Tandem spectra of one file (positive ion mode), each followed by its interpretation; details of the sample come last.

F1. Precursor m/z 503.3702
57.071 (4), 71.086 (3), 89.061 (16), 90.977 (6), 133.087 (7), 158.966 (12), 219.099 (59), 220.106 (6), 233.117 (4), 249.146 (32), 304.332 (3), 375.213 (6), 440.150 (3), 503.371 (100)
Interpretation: Formula candidates: C26H51N2O7+, score 0.11. Small ions: 89.061 C4H9O2+, 71.086 C5H11+, 57.071 C4H9+. Commonly read as 89.061 (polyethylene glycol unit), though other structures fit. It comes off at 360 s.

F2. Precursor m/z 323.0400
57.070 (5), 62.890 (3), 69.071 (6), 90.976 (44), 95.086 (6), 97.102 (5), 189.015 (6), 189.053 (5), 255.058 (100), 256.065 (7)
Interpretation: Small ions: 95.086 C7H11+, 69.071 C5H9+, 57.070 C4H9+. It comes off at 397 s.

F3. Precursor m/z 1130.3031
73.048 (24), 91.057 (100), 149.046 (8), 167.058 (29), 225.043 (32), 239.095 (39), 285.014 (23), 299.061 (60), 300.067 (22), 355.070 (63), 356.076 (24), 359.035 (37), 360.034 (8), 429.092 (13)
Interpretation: Likely siloxane background ion. Estimated probability 0.95. It comes off at 421 s.

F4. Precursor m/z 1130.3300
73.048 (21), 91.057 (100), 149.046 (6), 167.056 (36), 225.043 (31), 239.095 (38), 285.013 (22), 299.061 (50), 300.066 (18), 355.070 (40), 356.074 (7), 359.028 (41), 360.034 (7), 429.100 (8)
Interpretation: Likely siloxane background ion. Estimated probability 0.95. It comes off at 428 s.

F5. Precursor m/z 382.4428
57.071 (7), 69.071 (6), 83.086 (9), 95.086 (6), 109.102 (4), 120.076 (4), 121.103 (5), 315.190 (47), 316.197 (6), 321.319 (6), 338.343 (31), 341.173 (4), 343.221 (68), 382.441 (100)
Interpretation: Small ions: 109.102 C8H13+, 95.086 C7H11+, 83.086 C6H11+, 69.071 C5H9+, 57.071 C4H9+. It comes off at 429 s.

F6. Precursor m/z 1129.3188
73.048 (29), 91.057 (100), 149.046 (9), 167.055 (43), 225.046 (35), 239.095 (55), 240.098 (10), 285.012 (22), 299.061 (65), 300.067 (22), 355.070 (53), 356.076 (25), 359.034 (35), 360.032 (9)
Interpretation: Likely siloxane background ion. Estimated probability 0.95. It comes off at 440 s.

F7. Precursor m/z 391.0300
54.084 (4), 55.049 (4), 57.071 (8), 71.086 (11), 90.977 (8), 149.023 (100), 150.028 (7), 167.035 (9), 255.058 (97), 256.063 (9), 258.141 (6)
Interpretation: Small ions: 71.086 C5H11+, 57.071 C4H9+. It comes off at 454 s.

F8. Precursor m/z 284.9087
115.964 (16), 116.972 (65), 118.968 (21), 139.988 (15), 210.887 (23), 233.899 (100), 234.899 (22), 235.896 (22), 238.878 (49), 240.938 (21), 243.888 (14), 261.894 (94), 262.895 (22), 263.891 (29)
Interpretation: Likely inorganic or metal-containing ion. Estimated probability 0.80. It comes off at 463 s.

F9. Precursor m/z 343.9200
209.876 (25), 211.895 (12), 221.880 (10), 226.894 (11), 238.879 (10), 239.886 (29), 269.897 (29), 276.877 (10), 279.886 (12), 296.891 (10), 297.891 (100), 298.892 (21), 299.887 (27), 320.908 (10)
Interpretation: Likely inorganic or metal-containing ion. Estimated probability 0.80. It comes off at 463 s.

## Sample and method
Sample origin: Homo sapiens
Mass spectrometer: Q Exactive
Study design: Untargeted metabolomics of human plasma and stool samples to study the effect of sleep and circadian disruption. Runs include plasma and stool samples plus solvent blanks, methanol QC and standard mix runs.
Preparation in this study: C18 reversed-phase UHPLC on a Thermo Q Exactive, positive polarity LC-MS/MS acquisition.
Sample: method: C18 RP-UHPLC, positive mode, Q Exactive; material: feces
Project: ONR HumanStudy
Accession: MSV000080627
